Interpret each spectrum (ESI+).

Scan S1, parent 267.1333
227.1080[5] 221.1270[6] 211.1444[8][C11H19N2O2+ (C2O2 lost)] 181.0978[7][C9H13N2O2+ (C4H6O2 lost)] 175.1208[12] 166.0867[25][C9H12NO2+] 159.0874[6] 158.0946[5] 157.0834[5] 145.0666[5] 132.0844[8] 130.0858[11][C6H12NO2+] 130.0655[6][C9H8N+] 129.1033[7] 121.0842[9] 120.0810[100][C8H10N+] 110.0737[13] 107.0475[5] 104.0556[8] 103.0558[16] 102.0553[8][C4H8NO2+] 96.0459[5] 86.0986[12] 84.0827[13] 83.0612[4][C4H7N2+] 74.0624[5]
ID: [M+H]+ of C13H18N2O4; probably H-Thr-Phe-OH, CC(O)C(N)C(=O)NC(Cc1ccccc1)C(=O)O or a near isomer. Retention 2.8 min.
Ranked candidates for C13H18N2O4 [M+H]+: 80% H-Thr-Phe-OH, CC(O)C(N)C(=O)NC(Cc1ccccc1)C(=O)O; 20% something else

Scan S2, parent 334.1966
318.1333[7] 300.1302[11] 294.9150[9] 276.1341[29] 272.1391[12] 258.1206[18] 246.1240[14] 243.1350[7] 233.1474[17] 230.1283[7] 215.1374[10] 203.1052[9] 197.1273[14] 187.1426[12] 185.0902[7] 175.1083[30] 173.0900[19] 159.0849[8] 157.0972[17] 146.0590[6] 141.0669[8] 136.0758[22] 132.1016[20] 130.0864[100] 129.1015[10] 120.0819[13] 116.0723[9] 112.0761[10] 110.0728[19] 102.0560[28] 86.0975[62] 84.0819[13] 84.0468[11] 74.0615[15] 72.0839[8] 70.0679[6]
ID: Fragments with one fitting formula: 157.0972 C7H13N2O2+, 136.0758 C8H10NO+, 132.1016 C6H14NO2+, 130.0864 C6H12NO2+, 112.0761 C6H10NO+. Retention 2.9 min.

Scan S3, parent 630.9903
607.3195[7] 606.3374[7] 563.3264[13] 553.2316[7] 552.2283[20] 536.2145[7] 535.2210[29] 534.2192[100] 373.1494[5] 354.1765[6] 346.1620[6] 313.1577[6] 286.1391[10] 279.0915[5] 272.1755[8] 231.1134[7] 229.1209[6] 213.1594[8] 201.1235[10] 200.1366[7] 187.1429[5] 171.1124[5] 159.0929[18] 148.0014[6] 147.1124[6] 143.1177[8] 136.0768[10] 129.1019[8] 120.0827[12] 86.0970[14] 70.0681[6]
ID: Fragments with one fitting formula: 147.1124 C6H15N2O2+, 143.1177 C7H15N2O+, 129.1019 C6H13N2O+, 86.0970 C5H12N+. Retention 4.4 min.

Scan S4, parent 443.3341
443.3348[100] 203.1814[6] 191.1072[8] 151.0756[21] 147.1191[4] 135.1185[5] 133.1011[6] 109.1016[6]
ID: Fragments with one fitting formula: 151.0756 C9H11O2+, 133.1011 C10H13+, 109.1016 C8H13+. Retention 8.0 min.

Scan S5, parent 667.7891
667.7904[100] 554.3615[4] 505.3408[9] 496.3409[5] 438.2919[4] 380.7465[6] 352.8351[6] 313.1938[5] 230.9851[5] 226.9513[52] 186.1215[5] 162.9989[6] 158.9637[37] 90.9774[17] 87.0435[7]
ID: Reads as inorganic or metal-containing ion. Retention 11.0 min.

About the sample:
Source: Mus musculus
Acquired on: maXis
Preparation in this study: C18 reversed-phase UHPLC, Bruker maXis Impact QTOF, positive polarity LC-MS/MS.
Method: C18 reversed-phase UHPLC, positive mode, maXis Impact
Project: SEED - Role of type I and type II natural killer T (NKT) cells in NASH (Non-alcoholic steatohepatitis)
